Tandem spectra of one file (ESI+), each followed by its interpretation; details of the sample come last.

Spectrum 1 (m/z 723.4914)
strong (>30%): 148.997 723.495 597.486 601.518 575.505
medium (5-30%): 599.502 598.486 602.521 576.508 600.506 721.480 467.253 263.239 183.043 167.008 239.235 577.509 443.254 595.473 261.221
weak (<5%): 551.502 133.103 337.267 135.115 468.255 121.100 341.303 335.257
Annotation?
Best ion formula, uncertain: C41H72O8P+. This scan alone may not settle the call. Retention time: 10.8 min.

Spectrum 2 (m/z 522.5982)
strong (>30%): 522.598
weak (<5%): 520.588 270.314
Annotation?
Composition C36H76N+; not identified further. This scan alone may not settle the call. Retention time: 10.9 min.

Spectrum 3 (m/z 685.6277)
strong (>30%): 386.343 [C26H44NO+] 384.325 [C26H42NO+] 387.343 385.329
medium (5-30%): 401.354 [C26H45N2O+] 667.612 [C44H79N2O2+ (loss of H2O)] 403.368 [C26H47N2O+] 569.322 513.258 105.071 [C8H9+] 668.615 625.379 402.356 355.302 388.345 404.371 570.327 131.085 [C10H11+] 647.363
weak (<5%): 458.198 356.303 514.265 669.623
What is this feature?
Best ion formula, uncertain: C44H81N2O3+. Retention time: 11.1 min.
Chance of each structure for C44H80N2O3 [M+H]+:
- CCCCCCCCCCCCCCCCCC(=O)NCc1cccc(CNC(=O)CCCCCCCCCCC(O)CCCCCC)c1 (0.26)
- not listed (0.74)

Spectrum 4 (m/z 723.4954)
strong (>30%): 148.998 723.495 [C41H72O8P+ (precursor)] 597.487 601.520 [C39H69O4+]
medium (5-30%): 575.501 [C37H67O4+] 598.484 599.496 576.513 [C37H68O4+•] 721.478 467.254 [C25H40O6P+] 167.008 109.101 [C8H13+] 600.504 602.526 95.086 [C7H11+]
weak (<5%): 337.275 [C21H37O3+] 595.477 461.265 [C23H42O7P+] 183.043 263.232 261.219 468.250 573.489 93.069 577.519 83.086 578.527 443.261
What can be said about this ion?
Likely formula C41H71O8P ([M+H]+, ion C41H72O8P+). This scan alone may not settle the call. Retention time: 11.3 min.
Chance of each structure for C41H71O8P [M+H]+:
- CCC=CCC=CCC=CCCCCCCCC(=O)OC(COC(=O)CCCCCCCC=CCC=CCCCCC)COP(=O)(O)OCC (0.42)
- not listed (0.58)

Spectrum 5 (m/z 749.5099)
strong (>30%): 148.998 [C2H7NaO4P+] 749.510 [C41H75NaO8P+ (precursor)] 623.501
medium (5-30%): 601.522 [C39H69O4+] 624.508 747.494 746.479 602.525 621.486 465.239 [C23H39NaO6P+] 167.007 625.513 471.284 150.002
weak (<5%): 599.506 [C39H67O4+] 745.461 600.502 466.238 467.258 641.501 575.506 137.135 622.482 468.280
What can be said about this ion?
Likely formula C41H75O8P ([M+Na]+, ion C41H75NaO8P+). Class: Glycerophospholipids. Retention time: 11.4 min.
Chance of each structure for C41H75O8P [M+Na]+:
- CCCCCC=CCC=CCCCCCCCC(=O)OC(COC(=O)CCCCCCCC=CCCCCCCCC)COP(=O)(O)OCC (0.30)
- CCC=CCC=CCC=CCCCCCCCCCC(=O)OC(COC(=O)CCCCCCCCCCCCCCC)COP(=O)(O)OCC (0.08)
- CCCC=CCC=CCCCCCCCC(=O)OC(COC(=O)CCCCCCCCCC=CCCCCCCCC)COP(=O)(O)OCC (0.04)
- not listed (0.58)

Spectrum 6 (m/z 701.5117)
strong (>30%): 575.503 [C37H67O4+] 576.507
medium (5-30%): 313.275 [C19H37O3+] 577.518 [C37H69O4+] 698.949 263.235 [C18H31O+] 239.236 [C16H31O+] 183.040 698.450 699.453 95.086 [C7H11+] 201.055 [C12H9O3+] 573.490 [C37H65O4+]
weak (<5%): 109.098 123.117 [C9H15+] 578.520 85.102 337.274 [C21H37O3+] 135.117 421.274 245.229 151.148 600.509 133.101
Annotation?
[M+H]+ of C39H73O8P; a weak lead is 1-palmitoyl-2-linoleoyl-glycero-3-phosphoethanol, CCCCCC=CCC=CCCCCCCCC(=O)OC(COC(=O)CCCCCCCCCCCCCCC)COP(=O)(O)OCC or something close to it. Class: Glycerophospholipids. Retention time: 11.4 min.
Chance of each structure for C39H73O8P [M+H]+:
- 1-palmitoyl-2-linoleoyl-glycero-3-phosphoethanol, CCCCCC=CCC=CCCCCCCCC(=O)OC(COC(=O)CCCCCCCCCCCCCCC)COP(=O)(O)OCC (0.55)
- CCCCCC=CCC=CCCCCCCCC(=O)OCC(COP(=O)(O)OCC)OC(=O)CCCCCCCCCCCCCCC (0.13)
- CCCCCC=CCC=CCCCCCCCC(=O)OC(COC(=O)C(C)CCCCCCCCCCCCC)COP(=O)(O)OCC (0.03)
- not listed (0.29)

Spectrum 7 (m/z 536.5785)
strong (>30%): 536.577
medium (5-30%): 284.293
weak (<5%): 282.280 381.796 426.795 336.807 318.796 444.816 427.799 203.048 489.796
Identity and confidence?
Composition C36H74NO+; not identified further. This scan alone may not settle the call. Retention time: 11.7 min.

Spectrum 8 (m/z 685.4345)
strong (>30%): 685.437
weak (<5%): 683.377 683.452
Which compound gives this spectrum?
Composition C42H63NaO4P+; not identified further. This ion alone may not settle the call. Retention time: 11.8 min.

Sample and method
MS platform: maXis
Study design: Global FoodOmics survey of metabolites in many fruits and vegetables, extracted with ethanol. Each run is a different food item, with no experimental treatment groups, plus blanks and a standard mix.
Method: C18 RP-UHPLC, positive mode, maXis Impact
Run type: blank
Dataset: GFOP - Food - Plate12 fruit vegetable
Tags: Global FoodOmics, food, fruit, vegetable, GFOP, metabolome
MassIVE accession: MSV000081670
